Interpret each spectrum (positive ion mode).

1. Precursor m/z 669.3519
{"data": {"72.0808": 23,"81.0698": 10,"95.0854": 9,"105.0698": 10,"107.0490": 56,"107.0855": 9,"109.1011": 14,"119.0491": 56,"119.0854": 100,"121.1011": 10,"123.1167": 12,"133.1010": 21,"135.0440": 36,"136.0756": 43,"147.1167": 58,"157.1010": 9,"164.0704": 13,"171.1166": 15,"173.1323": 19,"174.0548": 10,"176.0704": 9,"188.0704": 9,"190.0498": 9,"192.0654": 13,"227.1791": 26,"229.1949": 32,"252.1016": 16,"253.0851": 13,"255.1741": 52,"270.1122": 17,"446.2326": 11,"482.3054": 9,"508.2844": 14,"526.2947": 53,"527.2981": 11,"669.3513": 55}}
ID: Small ions: 173.1323 C13H17+, 171.1166 C13H15+, 157.1010 C12H13+, 147.1167 C11H15+, 136.0756 C8H10NO+, 133.1010 C10H13+, 123.1167 C9H15+, 119.0854 C9H11+, 109.1011 C8H13+, 107.0855 C8H11+, 107.0490 C7H7O+, 105.0698 C8H9+, 95.0854 C7H11+, 81.0698 C6H9+, 72.0808 C4H10N+. Often a marker: 136.0756 (tyrosine immonium); isomers are possible. Formula candidates: C40H49N2O7+ (score 0.13, explains 100%). tR 7.0 min.

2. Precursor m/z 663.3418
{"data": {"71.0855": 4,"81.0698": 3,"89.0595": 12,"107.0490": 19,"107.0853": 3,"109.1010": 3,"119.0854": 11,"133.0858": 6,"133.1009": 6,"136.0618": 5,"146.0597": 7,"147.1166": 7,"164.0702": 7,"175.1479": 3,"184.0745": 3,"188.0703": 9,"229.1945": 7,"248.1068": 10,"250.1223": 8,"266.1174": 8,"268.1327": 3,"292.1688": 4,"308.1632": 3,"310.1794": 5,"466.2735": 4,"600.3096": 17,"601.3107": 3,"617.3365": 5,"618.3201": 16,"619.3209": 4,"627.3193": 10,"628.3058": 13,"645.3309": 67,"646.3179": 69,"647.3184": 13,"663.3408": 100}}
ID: Mass differences fit H2O to 645.3309, H2O + NH3 to 628.3058, 2 H2O to 627.3193, CH3NO to 618.3201. Small ions: 147.1166 C11H15+, 136.0618 C5H6N5+, 133.1009 C10H13+, 133.0858 C6H13O3+, 119.0854 C9H11+, 107.0853 C8H11+, 107.0490 C7H7O+, 89.0595 C4H9O2+, 71.0855 C5H11+. Often a marker: 89.0595 (polyethylene glycol unit); isomers are possible. tR 7.1 min.

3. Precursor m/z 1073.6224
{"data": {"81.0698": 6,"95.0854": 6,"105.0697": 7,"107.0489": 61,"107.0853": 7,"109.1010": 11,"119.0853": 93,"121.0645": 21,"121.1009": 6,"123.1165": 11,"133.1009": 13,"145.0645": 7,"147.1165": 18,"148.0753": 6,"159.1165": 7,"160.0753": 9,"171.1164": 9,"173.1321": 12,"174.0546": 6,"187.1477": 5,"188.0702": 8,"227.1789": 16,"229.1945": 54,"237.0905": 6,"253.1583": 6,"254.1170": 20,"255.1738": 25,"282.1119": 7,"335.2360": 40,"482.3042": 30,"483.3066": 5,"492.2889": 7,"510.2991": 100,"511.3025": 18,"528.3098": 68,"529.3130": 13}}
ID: Small ions: 173.1321 C13H17+, 171.1164 C13H15+, 159.1165 C12H15+, 147.1165 C11H15+, 133.1009 C10H13+, 123.1165 C9H15+, 121.0645 C8H9O+, 119.0853 C9H11+, 109.1010 C8H13+, 107.0853 C8H11+, 107.0489 C7H7O+, 105.0697 C8H9+, 95.0854 C7H11+, 81.0698 C6H9+. tR 7.1 min.

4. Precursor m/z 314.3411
{"data": {"55.0545": 2,"57.0701": [5, "C4H9+"],"69.0699": [6, "C5H9+"],"71.0855": 4,"83.0854": [6, "C6H11+"],"85.1010": 3,"97.1011": [6, "C7H13+"],"111.1167": 3,"296.3306": [100, "C20H42N+"],"297.3357": 11,"314.3411": [41, "C20H44NO+ (precursor)"]}}
ID: A weak lead: SPB 20:0;O, C20H43NO, [M+H]+. Confidence 0.65. tR 7.1 min.

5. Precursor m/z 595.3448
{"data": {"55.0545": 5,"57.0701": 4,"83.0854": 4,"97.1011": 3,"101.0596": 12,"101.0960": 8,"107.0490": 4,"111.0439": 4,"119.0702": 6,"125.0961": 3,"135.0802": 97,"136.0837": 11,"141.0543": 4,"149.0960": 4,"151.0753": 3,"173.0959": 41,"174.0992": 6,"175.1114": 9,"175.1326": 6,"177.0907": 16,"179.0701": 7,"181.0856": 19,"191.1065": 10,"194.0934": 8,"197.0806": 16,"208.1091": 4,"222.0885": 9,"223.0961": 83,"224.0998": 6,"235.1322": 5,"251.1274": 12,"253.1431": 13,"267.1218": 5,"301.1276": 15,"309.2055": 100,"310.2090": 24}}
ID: Small ions: 135.0802 C9H11O+, 119.0702 C5H11O3+, 101.0960 C6H13O+, 101.0596 C5H9O2+, 55.0545 C4H7+. tR 7.1 min.

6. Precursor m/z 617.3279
{"data": {"69.0699": 2,"71.0855": 3,"89.0596": 8,"107.0491": 3,"119.0854": 2,"121.0646": 2,"133.0857": 5,"149.0948": 2,"165.0521": 9,"165.0893": 3,"180.1115": 2,"191.1042": [11, "C8H11N6+"],"195.0990": [11, "C7H11N6O+"],"208.1069": 3,"218.0547": [13, "C8H6N6O2+•"],"219.0622": [5, "C8H7N6O2+"],"221.1145": [79, "C9H13N6O+"],"222.1181": 4,"245.0781": [100, "C10H9N6O2+"],"246.0818": 6,"263.0893": [9, "C10H11N6O3+"],"263.1250": [41, "C11H15N6O2+"],"264.1286": 3,"274.1172": 4,"275.1986": 2,"286.1047": [13, "C13H18O7+•"],"289.1043": [11, "C12H13N6O3+"],"305.0997": 2,"317.2086": 3,"333.2026": 6,"334.2104": 4,"335.2187": 2,"345.1667": 3}}
ID: Ion formula probably C30H45N6O8+. This spectrum alone may not be enough to confirm it. Confidence 0.64. tR 7.1 min.

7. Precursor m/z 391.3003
{"data": {"57.0701": [15, "C4H9+"],"69.0699": [58, "C5H9+"],"71.0855": [10, "C5H11+"],"81.0698": [14, "C6H9+"],"83.0854": [19, "C6H11+"],"95.0854": [12, "C7H11+"],"97.0647": [5, "C6H9O+"],"107.0854": [7, "C8H11+"],"109.1010": [13, "C8H13+"],"116.1069": 6,"123.1166": [6, "C9H15+"],"149.0231": 41,"157.1010": [8, "C12H13+"],"181.0048": 13,"183.1166": [20, "C14H15+"],"197.1322": [6, "C15H17+"],"208.9997": 6,"209.1322": [10, "C16H17+"],"211.1477": [18, "C16H19+"],"221.1322": [12, "C17H17+"],"223.1476": [7, "C17H19+"],"239.1428": [10, "C17H19O+"],"247.1478": [23, "C19H19+"],"248.1546": 9,"249.1632": [15, "C19H21+"],"265.1584": [17, "C19H21O+"],"266.1649": 7,"267.1738": [10, "C19H23O+"],"303.1141": 34,"303.2097": [6, "C23H27+"],"306.1011": 5,"321.2206": [5, "C23H29O+"],"331.1090": 10,"349.1193": 26,"373.2883": [23, "C28H37+"],"391.2985": [100, "C28H39O+ (precursor)"]}}
ID: Ion formula probably C28H39O+. This ion alone may not settle the call. Confidence 0.56. tR 7.2 min.

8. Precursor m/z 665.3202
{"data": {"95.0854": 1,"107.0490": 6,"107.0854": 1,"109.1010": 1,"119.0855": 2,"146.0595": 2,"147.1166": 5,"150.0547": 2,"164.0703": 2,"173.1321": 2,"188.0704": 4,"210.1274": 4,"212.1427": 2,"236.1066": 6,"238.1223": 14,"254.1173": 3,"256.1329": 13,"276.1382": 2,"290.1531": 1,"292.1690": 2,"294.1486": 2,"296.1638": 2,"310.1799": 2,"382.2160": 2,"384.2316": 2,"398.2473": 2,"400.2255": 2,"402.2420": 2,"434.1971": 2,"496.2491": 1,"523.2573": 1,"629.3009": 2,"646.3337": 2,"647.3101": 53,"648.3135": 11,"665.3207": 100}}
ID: Mass differences fit H2O to 647.3101. Small ions: 147.1166 C11H15+, 107.0490 C7H7O+. Formula candidates: C38H46N2NaO7+ (score 0.50, explains 93%); C40H45N2O7+ (score 0.26, explains 93%); C32H49N4O9S+ (score 0.17, explains 93%). tR 7.2 min.

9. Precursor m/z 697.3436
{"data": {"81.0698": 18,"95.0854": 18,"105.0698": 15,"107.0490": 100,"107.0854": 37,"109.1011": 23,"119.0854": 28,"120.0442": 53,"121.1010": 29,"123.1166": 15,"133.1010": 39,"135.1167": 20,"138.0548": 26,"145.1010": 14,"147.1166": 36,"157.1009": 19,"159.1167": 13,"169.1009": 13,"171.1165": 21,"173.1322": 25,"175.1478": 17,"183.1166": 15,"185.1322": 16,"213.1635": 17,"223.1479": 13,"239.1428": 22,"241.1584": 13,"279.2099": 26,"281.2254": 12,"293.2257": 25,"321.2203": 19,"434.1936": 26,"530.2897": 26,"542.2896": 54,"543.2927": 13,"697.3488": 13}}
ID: Small ions: 173.1322 C13H17+, 171.1165 C13H15+, 169.1009 C13H13+, 159.1167 C12H15+, 157.1009 C12H13+, 147.1166 C11H15+, 145.1010 C11H13+, 138.0548 C7H8NO2+, 135.1167 C10H15+, 133.1010 C10H13+, 123.1166 C9H15+, 119.0854 C9H11+, 109.1011 C8H13+, 107.0854 C8H11+, 107.0490 C7H7O+, 105.0698 C8H9+, 95.0854 C7H11+, 81.0698 C6H9+. Formula candidates: C36H49N4O10+ (score 0.38, explains 100%). tR 7.2 min.

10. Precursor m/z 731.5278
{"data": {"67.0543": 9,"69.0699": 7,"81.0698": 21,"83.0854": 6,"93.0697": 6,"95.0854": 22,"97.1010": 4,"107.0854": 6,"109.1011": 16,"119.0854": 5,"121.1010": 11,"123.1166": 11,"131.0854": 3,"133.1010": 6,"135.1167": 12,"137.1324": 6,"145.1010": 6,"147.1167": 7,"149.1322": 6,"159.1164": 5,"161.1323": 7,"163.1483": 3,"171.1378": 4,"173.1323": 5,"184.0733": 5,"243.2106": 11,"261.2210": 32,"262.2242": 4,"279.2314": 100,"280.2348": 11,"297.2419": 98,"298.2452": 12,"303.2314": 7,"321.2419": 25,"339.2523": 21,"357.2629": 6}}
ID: Small ions: 161.1323 C12H17+, 149.1322 C11H17+, 147.1167 C11H15+, 145.1010 C11H13+, 137.1324 C10H17+, 135.1167 C10H15+, 133.1010 C10H13+, 123.1166 C9H15+, 119.0854 C9H11+, 109.1011 C8H13+, 107.0854 C8H11+, 95.0854 C7H11+, 93.0697 C7H9+, 83.0854 C6H11+, 81.0698 C6H9+, 69.0699 C5H9+, 67.0543 C5H7+. Formula candidates: C40H75O11+ (score 0.25, explains 92%). tR 7.3 min.

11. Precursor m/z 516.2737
{"data": {"81.0698": [18, "C6H9+"],"95.0854": [19, "C7H11+"],"107.0490": [100, "C7H7O+"],"107.0854": [19, "C8H11+"],"109.1011": [33, "C8H13+"],"119.0853": [33, "C9H11+"],"121.1010": 19,"123.1167": [20, "C9H15+"],"126.0184": [23, "C5H4NO3+"],"133.0646": [16, "C9H9O+"],"135.1167": [20, "C10H15+"],"145.1010": [22, "C11H13+"],"147.1166": [47, "C11H15+"],"149.1323": [23, "C11H17+"],"157.1010": [21, "C12H13+"],"159.1165": [18, "C12H15+"],"171.1165": [28, "C13H15+"],"173.1322": [34, "C13H17+"],"175.1116": [35, "C12H15O+"],"175.1479": [23, "C13H19+"],"187.1479": [37, "C14H19+"],"225.1633": [21, "C17H21+"],"227.1791": [46, "C17H23+"],"243.1167": [23, "C19H15+"],"253.1586": [16, "C18H21O+"],"261.1271": [39, "C19H17O+"],"269.1896": [21, "C19H25O+"],"283.2404": 29,"285.2206": [18, "C20H29O+"],"311.1998": [21, "C21H27O2+"],"332.1275": [25, "C21H18NO3+"],"410.2316": [36, "C25H32NO4+"],"442.2370": [22, "C29H32NO3+"],"471.2520": [27, "C31H35O4+"],"498.2617": [20, "C32H36NO4+"],"516.2717": [88, "C32H38NO5+ (precursor)"]}}
ID: Ion formula probably C32H38NO5+. This ion alone may not settle the call. Confidence 0.78. tR 7.3 min.

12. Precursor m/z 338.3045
{"data": {"55.0545": [9, "C4H7+"],"57.0701": [12, "C4H9+"],"58.0653": [6, "C3H8N+"],"60.0446": [54, "C2H6NO+"],"67.0543": [9, "C5H7+"],"69.0699": [24, "C5H9+"],"71.0855": [8, "C5H11+"],"76.0756": [5, "C3H10NO+"],"81.0698": [19, "C6H9+"],"83.0854": [25, "C6H11+"],"84.0807": [22, "C5H10N+"],"85.1011": [4, "C6H13+"],"95.0854": [18, "C7H11+"],"97.1011": [21, "C7H13+"],"102.0912": [95, "C5H12NO+"],"107.0854": [5, "C8H11+"],"109.1011": [14, "C8H13+"],"111.1167": [8, "C8H15+"],"119.0854": [5, "C9H11+"],"121.1010": 6,"123.1166": [9, "C9H15+"],"133.1010": [8, "C10H13+"],"135.1167": [5, "C10H15+"],"137.0960": [5, "C9H13O+"],"142.1589": [15, "C9H20N+"],"147.1166": [7, "C11H15+"],"154.1223": [5, "C9H16NO+"],"161.1322": [6, "C12H17+"],"172.1330": [6, "C9H18NO2+"],"245.2262": [7, "C18H29+"],"263.2365": [13, "C18H31O+"],"280.2632": [17, "C18H34NO+"],"283.2627": [100, "C18H35O2+"],"284.2660": 10,"298.2736": [36, "C18H36NO2+"],"322.2741": [6, "C20H36NO2+"]}}
ID: Ion formula probably C21H40NO2+. Confidence 0.77. tR 7.3 min.

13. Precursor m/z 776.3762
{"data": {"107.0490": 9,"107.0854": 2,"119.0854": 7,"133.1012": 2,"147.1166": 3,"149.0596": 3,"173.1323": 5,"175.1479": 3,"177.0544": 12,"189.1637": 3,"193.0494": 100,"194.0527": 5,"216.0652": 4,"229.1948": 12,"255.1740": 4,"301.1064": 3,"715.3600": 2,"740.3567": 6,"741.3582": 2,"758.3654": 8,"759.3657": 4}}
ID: Small ions: 173.1323 C13H17+, 119.0854 C9H11+, 107.0490 C7H7O+. tR 7.4 min.

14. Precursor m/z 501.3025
{"data": {"57.0701": [18, "C4H9+"],"60.0446": 6,"69.0699": [100, "C5H9+"],"81.0698": [21, "C6H9+"],"83.0854": [29, "C6H11+"],"95.0854": [16, "C7H11+"],"107.0490": [28, "C7H7O+"],"107.0854": [10, "C8H11+"],"109.1011": [20, "C8H13+"],"119.0855": [18, "C9H11+"],"121.1010": 6,"123.1166": [9, "C9H15+"],"125.1323": [17, "C9H17+"],"133.1011": [6, "C10H13+"],"147.1166": [8, "C11H15+"],"157.1010": [11, "C12H13+"],"171.1165": [9, "C13H15+"],"209.1324": [6, "C16H17+"],"211.1480": [6, "C16H19+"],"227.1791": [11, "C17H23+"],"229.1949": [9, "C17H25+"],"235.1480": [7, "C18H19+"],"249.1636": [13, "C19H21+"],"250.1709": 9,"251.1791": [21, "C19H23+"],"268.1821": 7,"341.1564": [6, "C21H25O2S+"],"359.1666": [7, "C21H27O3S+"],"361.2882": [7, "C27H37+"],"375.3038": [68, "C28H39+"],"376.3080": 12,"394.3219": [12, "C28H42O+•"],"465.2815": [6, "C30H41O2S+"],"483.2928": [19, "C30H43O3S+"],"484.2905": 7,"501.3071": [43, "C30H45O4S+ (precursor)"]}}
ID: Ion formula probably C30H45O4S+. Confidence 0.57. tR 7.4 min.

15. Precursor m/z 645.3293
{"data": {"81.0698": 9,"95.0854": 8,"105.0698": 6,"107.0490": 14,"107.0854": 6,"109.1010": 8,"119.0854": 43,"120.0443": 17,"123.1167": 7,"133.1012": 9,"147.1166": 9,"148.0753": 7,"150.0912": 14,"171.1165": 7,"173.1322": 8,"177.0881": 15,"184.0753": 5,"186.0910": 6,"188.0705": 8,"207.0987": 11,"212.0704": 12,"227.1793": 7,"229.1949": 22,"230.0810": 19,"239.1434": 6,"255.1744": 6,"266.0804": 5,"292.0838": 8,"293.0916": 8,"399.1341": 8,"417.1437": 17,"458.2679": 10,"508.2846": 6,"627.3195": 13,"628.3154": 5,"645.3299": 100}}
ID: Mass differences fit H2O to 627.3195. Small ions: 173.1322 C13H17+, 171.1165 C13H15+, 150.0912 C9H12NO+, 147.1166 C11H15+, 133.1012 C10H13+, 123.1167 C9H15+, 119.0854 C9H11+, 109.1010 C8H13+, 107.0854 C8H11+, 107.0490 C7H7O+, 105.0698 C8H9+, 95.0854 C7H11+, 81.0698 C6H9+. Formula candidates: C39H46N2NaO5+ (score 0.20, explains 100%). tR 7.4 min.

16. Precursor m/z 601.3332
{"data": {"67.0543": 4,"69.0699": [9, "C5H9+"],"81.0699": [7, "C6H9+"],"83.0855": [4, "C6H11+"],"95.0855": [6, "C7H11+"],"107.0491": [9, "C7H7O+"],"109.1012": [5, "C8H13+"],"119.0855": [7, "C9H11+"],"121.1012": 3,"133.1011": 4,"134.0448": 3,"147.1166": [4, "C11H15+"],"163.0363": 3,"191.0316": 3,"205.0470": [10, "C9H10NaO4+"],"206.0546": 7,"219.0627": [100, "C10H12NaO4+"],"220.0660": 5,"229.1947": 3,"235.0577": [5, "C10H12NaO5+"],"245.0780": [6, "C12H14NaO4+"],"247.1306": [8, "C13H20NaO3+"],"255.1734": 3,"260.0889": 4,"261.0728": [4, "C12H14NaO5+"],"261.1463": [5, "C14H22NaO3+"],"262.0800": 3,"263.0895": 3,"305.0992": [27, "C14H18NaO6+"],"307.1152": [17, "C14H20NaO6+"],"375.2507": 4,"540.3086": 6,"541.3111": [4, "C30H46NaO7+"],"557.3080": [12, "C30H46NaO8+"],"560.2975": 8,"601.3329": [79, "C32H50NaO9+ (precursor)"]}}
ID: Ion formula probably C32H50NaO9+. Confidence 0.53. tR 7.5 min.

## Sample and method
Species: Alternaria
Acquired on: Q Exactive
Extract: ethyl acetate
Method: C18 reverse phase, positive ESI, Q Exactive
Material: fungal culture extract
Time: 3 weeks
Title: Chemical and Genetic Fungal Diversity
